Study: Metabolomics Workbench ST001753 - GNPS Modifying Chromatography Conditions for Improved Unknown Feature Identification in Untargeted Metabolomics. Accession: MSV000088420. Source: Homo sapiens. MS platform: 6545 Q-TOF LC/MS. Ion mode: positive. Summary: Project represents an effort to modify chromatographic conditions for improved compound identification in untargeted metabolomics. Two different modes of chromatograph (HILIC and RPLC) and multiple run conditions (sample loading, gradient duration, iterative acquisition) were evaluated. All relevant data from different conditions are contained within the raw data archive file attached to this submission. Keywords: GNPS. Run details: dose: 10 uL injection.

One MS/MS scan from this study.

dict(Id="S1", PrecursorMz=777.6133, Charge="1+", RtSeconds=610, mzs=[184.073, 185.078, 334.690, 340.676, 347.831, 400.384, 400.838, 402.834, 404.053, 405.790, 504.309, 508.817, 509.271, 594.417, 719.606, 720.381], intensities=[100, 24, 11, 8, 7, 12, 7, 13, 6, 11, 5, 10, 5, 13, 9, 5], ann=["", "", "", "", "", "", "", "", "", "", "", "", "", "C30H61NO8P+ (loss of C12H25N)", "C40H84N2O6P+ (loss of C2H2O2)", ""])
Interpretation: Probably PC 34:1, C42H82NO8P, as [M+NH4]+.
